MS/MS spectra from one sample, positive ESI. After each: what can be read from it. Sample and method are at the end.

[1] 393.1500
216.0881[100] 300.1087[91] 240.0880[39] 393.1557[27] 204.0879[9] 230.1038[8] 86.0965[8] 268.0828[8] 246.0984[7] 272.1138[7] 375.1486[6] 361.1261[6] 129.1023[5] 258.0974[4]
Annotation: [M+H]+ of C16H20N6O6; best candidate, uncertain: COC(=O)NC(C(=O)OC)C(O)Cc1c(C)nc2n(C)c3nc[nH]c3c(=O)n12. Class: Carboxylic acids and derivatives. (p = 0.66). Retention time: 211 s.
Possible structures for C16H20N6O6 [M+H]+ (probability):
  66% COC(=O)NC(C(=O)OC)C(O)Cc1c(C)nc2n(C)c3nc[nH]c3c(=O)n12
  3% COC(=O)NC(CC(O)c1c(C)nc2n(C)c3nc[nH]c3c(=O)n12)C(=O)OC (in silico)
  31% other
Peak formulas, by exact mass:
  393.1557 precursor
  361.1261 C15H17N6O5+ (loss of CH4O)
  300.1087 C14H14N5O3+ (loss of C2H7NO3)
  268.0828 C13H10N5O2+
  258.0974 C11H16NO6+
  246.0984 C11H12N5O2+
  240.0880 C12H10N5O+
  230.1038 C11H12N5O+
  216.0881 C10H10N5O+
  204.0879 C9H10N5O+
  129.1023 C6H13N2O+
  86.0965 C5H12N+

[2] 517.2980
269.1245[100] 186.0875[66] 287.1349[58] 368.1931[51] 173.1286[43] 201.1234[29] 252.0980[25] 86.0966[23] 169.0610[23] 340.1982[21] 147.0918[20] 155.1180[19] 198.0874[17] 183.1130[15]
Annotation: [M+H]+ of C22H40N6O8; a weak lead is CC(C)CC(NC(=O)C(NC(=O)C(NC(=O)C(CC(N)=O)NC(=O)C(C)N)C(C)O)C(C)C)C(=O)O or something close to it. Class: Carboxylic acids and derivatives. (p = 0.51). Retention time: 214 s.
Possible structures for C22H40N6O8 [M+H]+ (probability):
  11% CC(C)CC(NC(=O)C(NC(=O)C(NC(=O)C(CC(N)=O)NC(=O)C(C)N)C(C)O)C(C)C)C(=O)O
  89% other
Peak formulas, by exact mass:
  368.1931 C16H26N5O5+
  340.1982 C15H26N5O4+
  287.1349 C11H19N4O5+
  269.1245 C11H17N4O4+
  252.0980 C11H14N3O4+
  201.1234 C9H17N2O3+
  198.0874 C8H12N3O3+
  186.0875 C7H12N3O3+
  183.1130 C9H15N2O2+
  173.1286 C8H17N2O2+
  169.0610 C7H9N2O3+
  155.1180 C8H15N2O+
  147.0918 C9H11N2+
  86.0966 C5H12N+

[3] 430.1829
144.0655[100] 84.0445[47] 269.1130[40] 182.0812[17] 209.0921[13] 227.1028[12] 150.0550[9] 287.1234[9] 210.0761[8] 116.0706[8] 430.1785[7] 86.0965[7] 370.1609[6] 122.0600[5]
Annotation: Best ion formula, uncertain: C18H28N3O9+. (p = 0.54). Retention time: 223 s.
Peak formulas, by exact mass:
  430.1785 precursor
  370.1609 C16H24N3O7+ (loss of C2H4O2)
  287.1234 C12H19N2O6+
  269.1130 C12H17N2O5+
  227.1028 C10H15N2O4+
  210.0761 C10H12NO4+
  209.0921 C10H13N2O3+
  182.0812 C9H12NO3+
  150.0550 C8H8NO2+
  144.0655 C6H10NO3+
  122.0600 C7H8NO+
  116.0706 C5H10NO2+
  86.0965 C5H12N+
  84.0445 C4H6NO+

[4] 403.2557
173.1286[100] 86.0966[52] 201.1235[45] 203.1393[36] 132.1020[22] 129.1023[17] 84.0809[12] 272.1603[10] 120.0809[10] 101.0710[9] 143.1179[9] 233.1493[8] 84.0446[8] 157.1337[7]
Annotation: Best ion formula, uncertain: C18H35N4O6+. (p = 0.60). Retention time: 227 s.
Peak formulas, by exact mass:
  272.1603 C12H22N3O4+
  233.1493 C10H21N2O4+
  203.1393 C9H19N2O3+
  201.1235 C9H17N2O3+
  173.1286 C8H17N2O2+
  157.1337 C8H17N2O+
  143.1179 C7H15N2O+
  132.1020 C6H14NO2+
  129.1023 C6H13N2O+
  120.0809 C8H10N+
  101.0710 C4H9N2O+
  86.0966 C5H12N+
  84.0809 C5H10N+
  84.0446 C4H6NO+

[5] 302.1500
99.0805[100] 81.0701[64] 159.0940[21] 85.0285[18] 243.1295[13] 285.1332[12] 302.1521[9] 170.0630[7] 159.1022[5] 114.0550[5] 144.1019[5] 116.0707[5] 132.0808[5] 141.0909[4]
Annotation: Likely trp-pro, NC(Cc1c[nH]c2ccccc12)C(=O)N1CCCC1C(=O)O or a close isomer (C16H19N3O3, [M+H]+). Class: Carboxylic acids and derivatives. (p = 0.81). Retention time: 235 s.
Possible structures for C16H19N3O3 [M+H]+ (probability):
  37% trp-pro, NC(Cc1c[nH]c2ccccc12)C(=O)N1CCCC1C(=O)O
  63% other
Peak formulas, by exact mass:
  302.1521 precursor
  159.1022 C8H15O3+
  144.1019 C7H14NO2+
  132.0808 C9H10N+
  116.0707 C5H10NO2+
  114.0550 C5H8NO2+
  99.0805 C6H11O+
  85.0285 C4H5O2+
  81.0701 C6H9+

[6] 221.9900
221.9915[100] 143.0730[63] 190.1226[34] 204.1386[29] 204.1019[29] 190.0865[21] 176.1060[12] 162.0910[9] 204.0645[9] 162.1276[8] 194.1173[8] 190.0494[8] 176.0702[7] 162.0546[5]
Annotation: Not annotated. Retention time: 237 s.

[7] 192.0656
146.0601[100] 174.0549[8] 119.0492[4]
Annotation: [M+H]+ of C10H9NO3, probably (2-oxo-2,3-dihydro-1H-indol-3-yl)acetic acid, O=C(O)CC1C(O)=Nc2ccccc21. Class: Indoles and derivatives. (p = 0.77). Retention time: 240 s.
Possible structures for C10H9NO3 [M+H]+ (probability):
  77% (2-oxo-2,3-dihydro-1H-indol-3-yl)acetic acid, O=C(O)CC1C(O)=Nc2ccccc21
  3% 4-hydroxy-1,2-dihydroquinoline-2-carboxylic acid, O=C(O)C1C=C(O)c2ccccc2N1
  20% other
Peak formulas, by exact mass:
  174.0549 C10H8NO2+ (loss of H2O)
  146.0601 C9H8NO+ (loss of CH2O2)
  119.0492 C8H7O+ (loss of C2H3NO2)

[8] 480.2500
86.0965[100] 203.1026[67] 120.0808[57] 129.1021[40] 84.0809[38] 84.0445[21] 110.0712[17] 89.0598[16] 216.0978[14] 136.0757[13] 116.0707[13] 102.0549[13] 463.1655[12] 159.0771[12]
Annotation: Tentative formulas, best first: C22H39N3NaO5S+, score 0.11. By mass alone: 136.0757 C8H10NO+, 129.1021 C6H13N2O+, 120.0808 C8H10N+, 116.0707 C5H10NO2+, 110.0712 C5H8N3+, 102.0549 C4H8NO2+, 89.0598 C4H9O2+, 86.0965 C5H12N+, 84.0809 C5H10N+, 84.0445 C4H6NO+. Retention time: 243 s.

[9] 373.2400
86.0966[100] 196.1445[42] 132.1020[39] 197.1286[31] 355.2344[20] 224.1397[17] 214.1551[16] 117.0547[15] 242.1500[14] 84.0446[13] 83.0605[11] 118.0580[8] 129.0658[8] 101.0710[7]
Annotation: By mass alone: 132.1020 C6H14NO2+, 129.0658 C5H9N2O2+, 117.0547 C5H9O3+, 101.0710 C4H9N2O+, 86.0966 C5H12N+, 84.0446 C4H6NO+, 83.0605 C4H7N2+. Retention time: 246 s.

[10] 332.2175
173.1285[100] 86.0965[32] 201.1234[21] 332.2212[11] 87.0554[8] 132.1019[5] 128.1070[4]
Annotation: [M+H]+ of C15H29N3O5; a weak lead is Ser-Ile-Leu, CCC(C)C(NC(=O)C(N)CO)C(=O)NC(CC(C)C)C(=O)O or something close to it. Class: Carboxylic acids and derivatives. (p = 0.51). Retention time: 253 s.
Possible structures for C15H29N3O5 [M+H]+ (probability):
  16% Ser-Ile-Ile, CCC(C)C(NC(=O)C(NC(=O)C(N)CO)C(C)CC)C(=O)O
  10% Ser-Ile-Leu, CCC(C)C(NC(=O)C(N)CO)C(=O)NC(CC(C)C)C(=O)O
  4% Ser-Leu-Leu, CC(C)CC(NC(=O)C(CC(C)C)NC(=O)C(N)CO)C(=O)O
  4% Ser-Leu-Ile, CCC(C)C(NC(=O)C(CC(C)C)NC(=O)C(N)CO)C(=O)O
  66% other
Peak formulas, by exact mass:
  332.2212 precursor
  201.1234 C9H17N2O3+
  173.1285 C8H17N2O2+
  132.1019 C6H14NO2+
  128.1070 C7H14NO+
  87.0554 C3H7N2O+
  86.0965 C5H12N+

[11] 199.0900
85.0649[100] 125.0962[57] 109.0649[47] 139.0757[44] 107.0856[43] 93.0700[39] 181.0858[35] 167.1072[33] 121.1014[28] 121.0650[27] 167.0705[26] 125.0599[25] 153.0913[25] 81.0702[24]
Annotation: Tentative formulas, best first: C9H15N2OS+, score 0.34. By mass alone: 125.0962 C8H13O+, 121.1014 C9H13+, 121.0650 C8H9O+, 109.0649 C7H9O+, 107.0856 C8H11+, 93.0700 C7H9+, 85.0649 C5H9O+, 81.0702 C6H9+. Retention time: 255 s.

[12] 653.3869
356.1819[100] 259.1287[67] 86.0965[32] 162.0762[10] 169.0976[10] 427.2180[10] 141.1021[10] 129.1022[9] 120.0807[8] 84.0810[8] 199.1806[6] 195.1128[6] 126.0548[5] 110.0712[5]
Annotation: Tentative formulas, best first: C31H53N6O9+, score 0.66. Top candidate: [M+H]+ of C31H52N6O9. If C31H53N6O9+: fragments: 427.2180 C19H31N4O7+, 356.1819 C16H26N3O6+, 259.1287 C11H19N2O5+, 199.1806 C11H23N2O+, 195.1128 C10H15N2O2+, 169.0976 C8H13N2O2+, 162.0762 C6H12NO4+, 141.1021 C7H13N2O+, 129.1022 C6H13N2O+, 126.0548 C6H8NO2+, 120.0807 C8H10N+, 110.0712 C5H8N3+, 86.0965 C5H12N+, 84.0810 C5H10N+. Retention time: 261 s.

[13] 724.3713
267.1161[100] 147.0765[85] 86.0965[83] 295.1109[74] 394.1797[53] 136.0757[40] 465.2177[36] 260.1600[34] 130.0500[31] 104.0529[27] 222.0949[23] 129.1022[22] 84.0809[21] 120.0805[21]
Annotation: By mass alone: 147.0765 C5H11N2O3+, 136.0757 C8H10NO+, 130.0500 C5H8NO3+, 129.1022 C6H13N2O+, 120.0805 C8H10N+, 86.0965 C5H12N+, 84.0809 C5H10N+. Retention time: 263 s.

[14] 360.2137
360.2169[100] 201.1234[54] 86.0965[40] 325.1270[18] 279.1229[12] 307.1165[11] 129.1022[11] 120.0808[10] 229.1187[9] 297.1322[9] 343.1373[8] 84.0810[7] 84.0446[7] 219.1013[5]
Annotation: By mass alone: 129.1022 C6H13N2O+, 120.0808 C8H10N+, 86.0965 C5H12N+, 84.0810 C5H10N+, 84.0446 C4H6NO+. Retention time: 264 s.

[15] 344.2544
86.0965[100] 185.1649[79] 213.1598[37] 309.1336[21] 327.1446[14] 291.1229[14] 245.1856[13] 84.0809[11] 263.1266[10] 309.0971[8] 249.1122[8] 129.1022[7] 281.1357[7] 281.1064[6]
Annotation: Ion C17H34N3O4+, likely [M+H]+ of C17H33N3O4; structure open. (p = 0.82). Retention time: 270 s.
Possible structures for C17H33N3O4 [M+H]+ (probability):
  13% Ile-Val-Ile, CCC(C)C(N)C(=O)NC(C(=O)NC(C(=O)O)C(C)CC)C(C)C
  6% Leu-Val-Ile, CCC(C)C(NC(=O)C(NC(=O)C(N)CC(C)C)C(C)C)C(=O)O
  5% Val-Ile-Ile, CCC(C)C(NC(=O)C(NC(=O)C(N)C(C)C)C(C)CC)C(=O)O
  5% Val-Ile-Leu, CCC(C)C(NC(=O)C(N)C(C)C)C(=O)NC(CC(C)C)C(=O)O
  71% other
Peak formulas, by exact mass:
  245.1856 C12H25N2O3+ (loss of C5H9NO)
  213.1598 C11H21N2O2+
  185.1649 C10H21N2O+
  129.1022 C6H13N2O+
  86.0965 C5H12N+
  84.0809 C5H10N+

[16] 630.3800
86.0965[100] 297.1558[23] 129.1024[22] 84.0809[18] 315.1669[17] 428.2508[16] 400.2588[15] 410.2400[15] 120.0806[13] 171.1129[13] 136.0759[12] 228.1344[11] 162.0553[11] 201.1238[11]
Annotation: By mass alone: 171.1129 C8H15N2O2+, 136.0759 C8H10NO+, 129.1024 C6H13N2O+, 120.0806 C8H10N+, 86.0965 C5H12N+, 84.0809 C5H10N+. Retention time: 272 s.

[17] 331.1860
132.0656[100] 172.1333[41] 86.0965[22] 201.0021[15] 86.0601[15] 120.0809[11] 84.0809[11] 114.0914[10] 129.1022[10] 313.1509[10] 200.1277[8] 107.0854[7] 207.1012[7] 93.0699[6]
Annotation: Best ion formula, uncertain: C15H27N2O6+. (p = 0.54). Retention time: 272 s.
Possible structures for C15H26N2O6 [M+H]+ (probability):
  7% CC(C)C(NC(=O)OC(C)(C)C)C(=O)N1CC(O)CC1C(=O)O
  4% CC(C)OC(=O)NC(C(=O)N1CC(O)CC1C(=O)O)C(C)(C)C
  89% other
Peak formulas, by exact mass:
  207.1012 C12H15O3+
  200.1277 C10H18NO3+
  172.1333 C9H18NO2+
  132.0656 C5H10NO3+
  129.1022 C6H13N2O+
  120.0809 C8H10N+
  114.0914 C6H12NO+
  107.0854 C8H11+
  93.0699 C7H9+
  86.0965 C5H12N+
  86.0601 C4H8NO+
  84.0809 C5H10N+

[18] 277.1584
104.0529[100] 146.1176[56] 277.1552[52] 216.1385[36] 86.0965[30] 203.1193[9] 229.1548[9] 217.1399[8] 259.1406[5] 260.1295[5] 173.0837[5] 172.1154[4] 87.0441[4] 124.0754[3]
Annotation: By mass alone: 146.1176 C7H16NO2+, 86.0965 C5H12N+. Retention time: 283 s.

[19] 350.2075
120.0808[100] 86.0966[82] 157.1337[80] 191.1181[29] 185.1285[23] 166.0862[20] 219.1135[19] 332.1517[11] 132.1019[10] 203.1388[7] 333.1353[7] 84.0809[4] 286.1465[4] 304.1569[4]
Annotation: [M+H]+ of C18H27N3O4; a weak lead is Ala-Phe-Ile, CCC(C)C(NC(=O)C(Cc1ccccc1)NC(=O)C(C)N)C(=O)O or something close to it. (p = 0.51). Retention time: 289 s.
Possible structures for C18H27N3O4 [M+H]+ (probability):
  16% Ala-Phe-Leu, CC(C)CC(NC(=O)C(Cc1ccccc1)NC(=O)C(C)N)C(=O)O
  12% Ala-Phe-Ile, CCC(C)C(NC(=O)C(Cc1ccccc1)NC(=O)C(C)N)C(=O)O
  72% other
Peak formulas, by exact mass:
  219.1135 C12H15N2O2+
  203.1388 C9H19N2O3+
  191.1181 C11H15N2O+
  185.1285 C9H17N2O2+
  166.0862 C9H12NO2+
  157.1337 C8H17N2O+
  132.1019 C6H14NO2+
  120.0808 C8H10N+
  86.0966 C5H12N+
  84.0809 C5H10N+

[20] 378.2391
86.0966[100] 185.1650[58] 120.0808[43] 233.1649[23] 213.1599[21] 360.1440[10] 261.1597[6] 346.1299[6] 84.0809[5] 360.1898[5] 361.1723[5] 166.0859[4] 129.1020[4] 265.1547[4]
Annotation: [M+H]+ of C20H31N3O4; a weak lead is Ile-Val-Phe, CCC(C)C(N)C(=O)NC(C(=O)NC(Cc1ccccc1)C(=O)O)C(C)C or something close to it. Class: Polypeptides. (p = 0.52). Retention time: 289 s.
Possible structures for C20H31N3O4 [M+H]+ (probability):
  12% Ile-Val-Phe, CCC(C)C(N)C(=O)NC(C(=O)NC(Cc1ccccc1)C(=O)O)C(C)C
  10% Leu-Val-Phe, CC(C)CC(N)C(=O)NC(C(=O)NC(Cc1ccccc1)C(=O)O)C(C)C
  7% Val-Leu-Phe, CC(C)CC(NC(=O)C(N)C(C)C)C(=O)NC(Cc1ccccc1)C(=O)O
  6% Val-Ile-Phe, CCC(C)C(NC(=O)C(N)C(C)C)C(=O)NC(Cc1ccccc1)C(=O)O
  65% other
Peak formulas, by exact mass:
  261.1597 C15H21N2O2+
  233.1649 C14H21N2O+
  213.1599 C11H21N2O2+
  185.1650 C10H21N2O+
  166.0859 C9H12NO2+
  129.1020 C6H13N2O+
  120.0808 C8H10N+
  86.0966 C5H12N+
  84.0809 C5H10N+

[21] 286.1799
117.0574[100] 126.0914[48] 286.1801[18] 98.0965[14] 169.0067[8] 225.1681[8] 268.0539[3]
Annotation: Best ion formula, uncertain: C18H24NO2+. (p = 0.77). Retention time: 296 s.
Peak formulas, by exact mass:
  286.1801 precursor
  126.0914 C7H12NO+
  117.0574 C8H7N+•
  98.0965 C6H12N+

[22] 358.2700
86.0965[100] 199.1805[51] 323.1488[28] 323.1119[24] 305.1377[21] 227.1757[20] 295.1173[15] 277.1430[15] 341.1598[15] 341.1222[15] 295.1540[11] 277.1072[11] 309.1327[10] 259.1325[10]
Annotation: Best ion formula, uncertain: C18H36N3O4+. Another ion of the same compound would help confirm this. (p = 0.57). Retention time: 310 s.
Peak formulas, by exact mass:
  227.1757 C12H23N2O2+
  199.1805 C11H23N2O+
  86.0965 C5H12N+

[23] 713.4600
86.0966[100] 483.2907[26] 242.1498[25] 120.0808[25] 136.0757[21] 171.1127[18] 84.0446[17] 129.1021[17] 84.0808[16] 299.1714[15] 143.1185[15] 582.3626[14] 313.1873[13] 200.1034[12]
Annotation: By mass alone: 171.1127 C8H15N2O2+, 136.0757 C8H10NO+, 129.1021 C6H13N2O+, 120.0808 C8H10N+, 86.0966 C5H12N+, 84.0808 C5H10N+, 84.0446 C4H6NO+. Retention time: 312 s.

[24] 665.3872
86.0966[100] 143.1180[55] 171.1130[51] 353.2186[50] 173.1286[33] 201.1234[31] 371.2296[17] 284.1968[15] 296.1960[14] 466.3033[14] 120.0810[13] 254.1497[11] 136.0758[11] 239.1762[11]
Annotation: Tentative formulas, best first: C32H53N6O9+, score 0.16. By mass alone: 173.1286 C8H17N2O2+, 171.1130 C8H15N2O2+, 143.1180 C7H15N2O+, 136.0758 C8H10NO+, 120.0810 C8H10N+, 86.0966 C5H12N+. Retention time: 317 s.

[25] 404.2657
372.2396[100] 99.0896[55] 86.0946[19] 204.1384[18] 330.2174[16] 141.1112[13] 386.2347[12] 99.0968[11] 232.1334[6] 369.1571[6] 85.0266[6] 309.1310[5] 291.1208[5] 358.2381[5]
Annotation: Ion C21H34N5O3+, likely [M+H]+ of C21H33N5O3; structure open. Class: Carboxylic acids and derivatives. A better scan would help confirm this. (p = 0.72). Retention time: 330 s.
Peak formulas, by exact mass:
  372.2396 C20H30N5O2+ (loss of CH4O)
  330.2174 C19H28N3O2+ (loss of C2H6N2O)
  232.1334 C14H18NO2+
  204.1384 C13H18NO+

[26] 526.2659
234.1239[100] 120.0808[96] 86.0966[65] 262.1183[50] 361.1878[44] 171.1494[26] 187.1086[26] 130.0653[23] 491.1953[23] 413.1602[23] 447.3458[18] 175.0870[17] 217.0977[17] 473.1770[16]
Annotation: Ion C27H36N5O6+, likely [M+H]+ of C27H35N5O6; structure open. (p = 0.74). Retention time: 332 s.
Peak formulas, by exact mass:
  413.1602 C24H21N4O3+
  361.1878 C18H25N4O4+
  262.1183 C13H16N3O3+
  234.1239 C12H16N3O2+
  217.0977 C12H13N2O2+
  187.1086 C8H15N2O3+
  175.0870 C10H11N2O+
  171.1494 C9H19N2O+
  130.0653 C9H8N+
  120.0808 C8H10N+
  86.0966 C5H12N+

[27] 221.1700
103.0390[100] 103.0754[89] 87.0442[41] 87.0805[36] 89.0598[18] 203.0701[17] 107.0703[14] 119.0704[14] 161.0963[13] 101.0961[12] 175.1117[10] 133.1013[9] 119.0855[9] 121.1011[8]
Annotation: By mass alone: 101.0961 C6H13O+, 87.0805 C5H11O+. Retention time: 334 s.

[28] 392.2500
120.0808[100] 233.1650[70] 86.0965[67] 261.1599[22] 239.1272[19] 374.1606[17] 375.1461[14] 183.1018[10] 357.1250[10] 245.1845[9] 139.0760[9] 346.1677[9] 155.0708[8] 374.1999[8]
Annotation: By mass alone: 120.0808 C8H10N+, 86.0965 C5H12N+. Retention time: 338 s.

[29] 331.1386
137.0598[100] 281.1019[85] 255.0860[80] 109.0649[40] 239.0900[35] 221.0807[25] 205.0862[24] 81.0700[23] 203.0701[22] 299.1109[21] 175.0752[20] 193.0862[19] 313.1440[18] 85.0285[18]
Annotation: Ion C15H23O8+, likely [M+H]+ of C15H22O8; structure open. (p = 0.86). Retention time: 345 s.
Peak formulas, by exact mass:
  281.1019 C14H17O6+ (loss of CH6O2)
  255.0860 C12H15O6+ (loss of C3H8O2)
  221.0807 C12H13O4+
  205.0862 C12H13O3+
  203.0701 C12H11O3+
  193.0862 C11H13O3+
  175.0752 C11H11O2+
  137.0598 C8H9O2+
  109.0649 C7H9O+
  85.0285 C4H5O2+
  81.0700 C6H9+

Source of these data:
Source given for the study: environmental samples
Acquired on: Q Exactive
Preparation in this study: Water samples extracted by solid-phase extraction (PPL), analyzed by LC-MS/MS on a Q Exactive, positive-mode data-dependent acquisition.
Extract: solid-phase extraction (PPL)
Material: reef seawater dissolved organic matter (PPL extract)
Setting: coral reef, Moorea
Study: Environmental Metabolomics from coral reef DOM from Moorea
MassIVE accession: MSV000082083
